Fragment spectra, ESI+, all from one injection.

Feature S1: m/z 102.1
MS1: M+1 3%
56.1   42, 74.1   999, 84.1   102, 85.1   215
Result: Ion formula probably C5H12NO+. A better scan would help confirm this. Retention time: 2104 s. Collision energy 35.

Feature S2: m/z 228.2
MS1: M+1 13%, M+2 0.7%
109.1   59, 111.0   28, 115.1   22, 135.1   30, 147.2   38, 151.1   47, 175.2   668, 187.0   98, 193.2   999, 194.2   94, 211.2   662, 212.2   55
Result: Ion formula probably C13H26NO2+. A better scan would help confirm this. Retention time: 2128 s. Collision energy 35.

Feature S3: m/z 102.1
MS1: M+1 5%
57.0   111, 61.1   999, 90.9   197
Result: Ion formula probably C5H12NO+. (p = 0.89). Retention time: 2111 s. Collision energy 35.
Structure candidates for C5H11NO [M+H]+, most likely first: Pentanamide, CCCCC(N)=O, p=0.25 | Isovaleramide, CC(C)CC(N)=O, p=0.04 | something else, p=0.71

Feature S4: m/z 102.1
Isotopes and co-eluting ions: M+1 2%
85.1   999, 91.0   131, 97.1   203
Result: Composition C5H12NO+; not identified further. A better scan would help confirm this. Retention time: 2099 s. Collision energy 35.

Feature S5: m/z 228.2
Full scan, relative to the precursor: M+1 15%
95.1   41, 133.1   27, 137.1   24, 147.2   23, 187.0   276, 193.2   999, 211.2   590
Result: Ion formula probably C13H26NO2+. A better scan would help confirm this. Retention time: 2117 s. Collision energy 35.

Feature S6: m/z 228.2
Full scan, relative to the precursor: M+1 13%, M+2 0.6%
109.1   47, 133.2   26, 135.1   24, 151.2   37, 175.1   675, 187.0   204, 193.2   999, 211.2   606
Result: Ion formula probably C13H26NO2+. A better scan would help confirm this. Retention time: 2119 s. Collision energy 35.

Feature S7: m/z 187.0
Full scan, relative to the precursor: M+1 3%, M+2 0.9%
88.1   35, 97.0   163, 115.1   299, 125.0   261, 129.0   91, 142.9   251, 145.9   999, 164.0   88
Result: Reads as inorganic or metal-containing ion. A better scan would help confirm this. (p = 0.78). Retention time: 2058 s. Collision energy 35.

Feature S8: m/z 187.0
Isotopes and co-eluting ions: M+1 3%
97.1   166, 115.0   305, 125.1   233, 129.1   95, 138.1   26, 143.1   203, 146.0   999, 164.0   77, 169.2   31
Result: Reads as inorganic or metal-containing ion. A better scan would help confirm this. (p = 0.78). Retention time: 2051 s. Collision energy 35.

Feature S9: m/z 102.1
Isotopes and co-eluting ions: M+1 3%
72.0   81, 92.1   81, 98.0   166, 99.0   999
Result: Ion formula probably C5H12NO+. A better scan would help confirm this. Retention time: 2106 s. Collision energy 35.

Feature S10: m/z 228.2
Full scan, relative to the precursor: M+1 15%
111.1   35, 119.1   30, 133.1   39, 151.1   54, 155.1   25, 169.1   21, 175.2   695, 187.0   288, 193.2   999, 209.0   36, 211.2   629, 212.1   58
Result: Ion formula probably C13H26NO2+. A better scan would help confirm this. Retention time: 2121 s. Collision energy 35.

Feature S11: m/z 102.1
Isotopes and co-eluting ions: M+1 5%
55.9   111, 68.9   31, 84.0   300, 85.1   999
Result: Ion formula probably C5H12NO+. Retention time: 2078 s. Collision energy 35.

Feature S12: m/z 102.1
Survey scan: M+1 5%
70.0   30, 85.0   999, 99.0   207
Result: Composition C5H12NO+; not identified further. A better scan would help confirm this. Retention time: 2093 s. Collision energy 35.

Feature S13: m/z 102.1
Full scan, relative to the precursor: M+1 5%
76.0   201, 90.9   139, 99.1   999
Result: Ion formula probably C5H12NO+. A better scan would help confirm this. Retention time: 2101 s. Collision energy 35.

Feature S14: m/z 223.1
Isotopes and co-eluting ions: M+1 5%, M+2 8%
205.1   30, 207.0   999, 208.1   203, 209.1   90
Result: Reads as iron adduct ion (FeC10H17NO+). (p = 0.64). Retention time: 2101 s. Collision energy 35.

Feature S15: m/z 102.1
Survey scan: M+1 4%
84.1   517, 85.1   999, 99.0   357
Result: Ion formula probably C5H12NO+. Retention time: 2109 s. Collision energy 35.

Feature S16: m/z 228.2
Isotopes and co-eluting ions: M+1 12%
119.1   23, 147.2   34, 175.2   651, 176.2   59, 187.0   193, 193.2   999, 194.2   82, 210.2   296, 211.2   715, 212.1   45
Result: Ion formula probably C13H26NO2+. A better scan would help confirm this. Retention time: 2123 s. Collision energy 35.

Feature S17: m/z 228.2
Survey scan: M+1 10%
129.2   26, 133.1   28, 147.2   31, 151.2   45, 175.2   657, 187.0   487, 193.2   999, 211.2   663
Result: Ion formula probably C13H26NO2+. A better scan would help confirm this. Retention time: 2114 s. Collision energy 35.

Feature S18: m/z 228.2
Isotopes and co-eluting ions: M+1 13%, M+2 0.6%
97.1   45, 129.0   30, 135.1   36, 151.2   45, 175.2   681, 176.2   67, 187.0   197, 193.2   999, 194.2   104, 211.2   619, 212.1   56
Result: Ion formula probably C13H26NO2+. A better scan would help confirm this. Retention time: 2126 s. Collision energy 35.

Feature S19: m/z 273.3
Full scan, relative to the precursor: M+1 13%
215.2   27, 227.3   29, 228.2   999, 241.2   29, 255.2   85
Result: Ion formula probably C15H33N2O2+. (p = 0.70). Retention time: 2124 s. Collision energy 35.

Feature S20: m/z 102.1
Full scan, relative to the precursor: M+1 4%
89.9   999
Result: Ion formula probably C5H12NO+. A better scan would help confirm this. Retention time: 2114 s. Collision energy 35.

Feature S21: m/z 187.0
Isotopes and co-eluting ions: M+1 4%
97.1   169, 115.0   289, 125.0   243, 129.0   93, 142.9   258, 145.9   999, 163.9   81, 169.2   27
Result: Reads as inorganic or metal-containing ion. A better scan would help confirm this. (p = 0.78). Retention time: 2056 s. Collision energy 35.

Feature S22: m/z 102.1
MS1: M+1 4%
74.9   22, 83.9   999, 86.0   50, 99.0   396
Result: Ion formula probably C5H12NO+. A better scan would help confirm this. Retention time: 2126 s. Collision energy 35.

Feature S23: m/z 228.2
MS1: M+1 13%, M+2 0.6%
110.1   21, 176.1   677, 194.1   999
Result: Ion formula probably C13H26NO2+. A better scan would help confirm this. Retention time: 2127 s. Collision energy 35.

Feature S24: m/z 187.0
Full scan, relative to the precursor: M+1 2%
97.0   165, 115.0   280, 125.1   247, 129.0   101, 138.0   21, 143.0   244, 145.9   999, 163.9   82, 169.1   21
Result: Reads as inorganic or metal-containing ion. (p = 0.65). Retention time: 2053 s. Collision energy 35.

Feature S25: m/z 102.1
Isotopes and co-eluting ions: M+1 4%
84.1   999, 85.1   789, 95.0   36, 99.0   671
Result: Ion formula probably C5H12NO+. (p = 0.54). Retention time: 2096 s. Collision energy 35.

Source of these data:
Listed for the study as a whole: Physcomitrium patens, blank sample
Mass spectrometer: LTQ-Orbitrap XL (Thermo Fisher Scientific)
Sample metadata: strain: Gransden; treatment: 18O treatment; organism: Physcomitrium patens; tissue: gametophore
Data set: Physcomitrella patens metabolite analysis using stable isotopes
